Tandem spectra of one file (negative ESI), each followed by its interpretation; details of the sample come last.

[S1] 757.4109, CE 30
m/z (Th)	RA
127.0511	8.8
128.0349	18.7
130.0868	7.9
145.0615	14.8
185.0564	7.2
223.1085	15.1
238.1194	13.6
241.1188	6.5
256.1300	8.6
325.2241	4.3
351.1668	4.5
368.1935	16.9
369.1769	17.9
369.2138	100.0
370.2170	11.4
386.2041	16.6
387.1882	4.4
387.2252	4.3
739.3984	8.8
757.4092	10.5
By mass alone: 145.0615 C5H9N2O3-, 130.0868 C6H12NO2-, 128.0349 C5H6NO3-, 127.0511 C5H7N2O2-. No confident formula. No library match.

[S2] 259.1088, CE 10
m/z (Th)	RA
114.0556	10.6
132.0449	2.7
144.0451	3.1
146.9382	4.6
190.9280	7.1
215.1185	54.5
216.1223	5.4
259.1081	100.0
Losses from the precursor: CO2 to 215.1185. Ranked ion formulas (unconfirmed): C14H15N2O3- 0.87. If right, neutral C14H16N2O3, [M-H]-. Under C14H15N2O3-: fragment formulas: 215.1185 C13H15N2O-, 144.0451 C9H6NO-, 132.0449 C8H6NO-, 114.0556 C5H8NO2-. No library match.

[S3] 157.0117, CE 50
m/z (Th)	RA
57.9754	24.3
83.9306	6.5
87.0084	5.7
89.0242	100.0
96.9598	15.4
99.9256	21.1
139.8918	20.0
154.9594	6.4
By mass alone: 89.0242 C3H5O3-, 87.0084 C3H3O3-. Possible markers: 89.0242 (lactate). No confident formula. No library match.

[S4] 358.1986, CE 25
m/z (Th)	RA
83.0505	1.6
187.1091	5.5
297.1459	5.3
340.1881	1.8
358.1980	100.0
C16H28N3O6-; most likely C16H29N3O6 as [M-H]-. No structure assigned.
Annotated peaks: 83.0505 = C5H7O- | 187.1091 = C8H15N2O3- | 297.1459 = C14H21N2O5- (C2H7NO lost) | 340.1881 = C16H26N3O5- (H2O lost) | 358.1980 = C16H28N3O6- precursor
Chance of each structure for C16H29N3O6 [M-H]-: Glu-Ile-Val, CCC(C)C(NC(=O)C(N)CCC(=O)O)C(=O)NC(C(=O)O)C(C)C (6%) | Glu-Val-Leu, CC(C)CC(NC(=O)C(NC(=O)C(N)CCC(=O)O)C(C)C)C(=O)O (6%) | Leu-Glu-Val, CC(C)CC(N)C(=O)NC(CCC(=O)O)C(=O)NC(C(=O)O)C(C)C (5%) | CC(=O)NCC(O)CCCC(=O)NCCCCCC(=O)NCC(=O)O (in silico) (5%) | CC(O)C(=O)NC(C(=O)NC(C(=O)NC(C)C(=O)O)C(C)C)C(C)C (in silico) (3%) | none of these (75%)

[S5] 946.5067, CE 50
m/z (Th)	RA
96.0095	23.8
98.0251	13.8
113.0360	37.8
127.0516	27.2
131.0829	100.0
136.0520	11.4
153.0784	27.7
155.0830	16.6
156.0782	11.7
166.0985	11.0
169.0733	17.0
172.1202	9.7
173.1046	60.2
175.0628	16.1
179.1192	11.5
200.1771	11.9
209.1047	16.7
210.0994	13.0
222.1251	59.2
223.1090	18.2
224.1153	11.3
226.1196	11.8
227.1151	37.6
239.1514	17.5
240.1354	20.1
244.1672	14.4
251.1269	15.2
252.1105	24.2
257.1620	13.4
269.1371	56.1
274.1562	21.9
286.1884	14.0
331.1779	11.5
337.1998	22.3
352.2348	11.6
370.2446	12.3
By mass alone: 172.1202 C6H14N5O-, 166.0985 C8H12N3O-, 131.0829 C5H11N2O2-, 127.0516 C5H7N2O2-, 113.0360 C4H5N2O2-, 98.0251 C4H4NO2-, 96.0095 C4H2NO2-. No confident formula. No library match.

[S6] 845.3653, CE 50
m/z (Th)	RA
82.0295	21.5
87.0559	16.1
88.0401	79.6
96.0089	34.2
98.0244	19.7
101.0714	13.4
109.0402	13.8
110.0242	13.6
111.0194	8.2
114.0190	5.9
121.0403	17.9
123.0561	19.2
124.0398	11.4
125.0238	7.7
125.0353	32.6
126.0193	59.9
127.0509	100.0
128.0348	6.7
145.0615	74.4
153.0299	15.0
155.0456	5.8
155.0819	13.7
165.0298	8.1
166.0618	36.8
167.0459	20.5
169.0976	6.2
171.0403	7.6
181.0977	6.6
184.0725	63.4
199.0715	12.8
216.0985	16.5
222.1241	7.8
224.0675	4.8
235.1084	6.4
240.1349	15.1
By mass alone: 171.0403 C6H7N2O4-, 155.0456 C6H7N2O3-, 153.0299 C6H5N2O3-, 145.0615 C5H9N2O3-, 128.0348 C5H6NO3-, 127.0509 C5H7N2O2-, 126.0193 C5H4NO3-, 125.0353 C5H5N2O2-, 123.0561 C6H7N2O-, 114.0190 C4H4NO3-, 111.0194 C4H3N2O2-, 110.0242 C5H4NO2-, 109.0402 C5H5N2O-, 101.0714 C4H9N2O-, 98.0244 C4H4NO2-, 96.0089 C4H2NO2-, 88.0401 C3H6NO2-, 87.0559 C3H7N2O-, 82.0295 C4H4NO-. No confident formula. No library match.

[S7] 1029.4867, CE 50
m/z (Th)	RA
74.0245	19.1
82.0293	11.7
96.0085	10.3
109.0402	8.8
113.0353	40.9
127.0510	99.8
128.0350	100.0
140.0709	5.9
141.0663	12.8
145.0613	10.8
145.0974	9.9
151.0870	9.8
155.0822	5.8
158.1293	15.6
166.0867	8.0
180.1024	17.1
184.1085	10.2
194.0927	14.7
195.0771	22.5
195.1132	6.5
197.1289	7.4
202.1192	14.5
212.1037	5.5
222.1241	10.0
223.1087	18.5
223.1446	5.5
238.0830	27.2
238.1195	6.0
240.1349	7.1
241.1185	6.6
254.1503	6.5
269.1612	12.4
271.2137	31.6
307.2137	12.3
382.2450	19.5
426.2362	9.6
By mass alone: 158.1293 C7H16N3O-, 155.0822 C7H11N2O2-, 145.0974 C6H13N2O2-, 145.0613 C5H9N2O3-, 141.0663 C6H9N2O2-, 128.0350 C5H6NO3-, 127.0510 C5H7N2O2-, 113.0353 C4H5N2O2-, 109.0402 C5H5N2O-, 96.0085 C4H2NO2-, 82.0293 C4H4NO-, 74.0245 C2H4NO2-. Possible markers: 74.0245 (glycinate). No confident formula. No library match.

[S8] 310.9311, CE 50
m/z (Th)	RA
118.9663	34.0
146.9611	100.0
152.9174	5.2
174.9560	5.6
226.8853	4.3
Likely inorganic or metal-containing ion. This scan alone may not settle the call.

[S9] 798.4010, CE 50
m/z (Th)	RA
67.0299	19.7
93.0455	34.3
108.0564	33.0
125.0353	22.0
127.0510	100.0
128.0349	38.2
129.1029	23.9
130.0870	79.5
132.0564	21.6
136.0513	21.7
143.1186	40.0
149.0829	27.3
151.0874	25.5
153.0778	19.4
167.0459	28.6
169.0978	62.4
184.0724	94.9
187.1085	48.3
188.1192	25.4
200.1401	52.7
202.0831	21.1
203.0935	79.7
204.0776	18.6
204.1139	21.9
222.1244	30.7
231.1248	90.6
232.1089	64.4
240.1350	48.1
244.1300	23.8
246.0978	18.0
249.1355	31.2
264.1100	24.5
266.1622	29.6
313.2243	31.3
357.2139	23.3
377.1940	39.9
By mass alone: 169.0978 C8H13N2O2-, 153.0778 C6H9N4O-, 151.0874 C8H11N2O-, 149.0829 C7H9N4-, 143.1186 C7H15N2O-, 132.0564 C7H6N3-, 130.0870 C6H12NO2-, 129.1029 C6H13N2O-, 128.0349 C5H6NO3-, 127.0510 C5H7N2O2-, 125.0353 C5H5N2O2-, 108.0564 C5H6N3-, 93.0455 C5H5N2-, 67.0299 C3H3N2-. No confident formula. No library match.

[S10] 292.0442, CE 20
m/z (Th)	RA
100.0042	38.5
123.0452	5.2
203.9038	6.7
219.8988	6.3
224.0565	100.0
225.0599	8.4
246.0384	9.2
By mass alone: 123.0452 C7H7O2-, 100.0042 C3H2NO3-. No confident formula. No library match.

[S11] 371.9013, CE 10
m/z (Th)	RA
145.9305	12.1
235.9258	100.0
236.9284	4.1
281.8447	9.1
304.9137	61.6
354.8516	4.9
Likely inorganic or metal-containing ion.

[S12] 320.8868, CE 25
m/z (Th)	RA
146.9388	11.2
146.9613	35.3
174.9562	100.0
Likely inorganic or metal-containing ion.

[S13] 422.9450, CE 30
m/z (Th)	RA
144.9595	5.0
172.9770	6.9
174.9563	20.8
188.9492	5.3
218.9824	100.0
Likely inorganic or metal-containing ion.

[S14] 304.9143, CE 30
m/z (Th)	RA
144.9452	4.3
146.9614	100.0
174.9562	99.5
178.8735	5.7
Likely inorganic or metal-containing ion.

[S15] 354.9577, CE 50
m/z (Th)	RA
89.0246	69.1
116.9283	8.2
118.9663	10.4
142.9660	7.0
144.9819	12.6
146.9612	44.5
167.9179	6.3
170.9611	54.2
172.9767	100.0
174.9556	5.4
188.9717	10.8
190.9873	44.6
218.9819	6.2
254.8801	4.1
Likely inorganic or metal-containing ion.

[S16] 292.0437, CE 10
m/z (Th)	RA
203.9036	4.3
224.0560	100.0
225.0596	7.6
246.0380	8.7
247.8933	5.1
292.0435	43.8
Ion formula probably C11H11NNaO7-. Likely class: Carboxylic acids and derivatives. This ion alone may not settle the call.
Annotated peaks: 224.0560 = C10H10NO5- (CHNaO2 lost) | 246.0380 = C10H9NNaO5- (CH2O2 lost) | 292.0435 = C11H11NNaO7- precursor

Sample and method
Species named by the depositors: Homo sapiens
Title: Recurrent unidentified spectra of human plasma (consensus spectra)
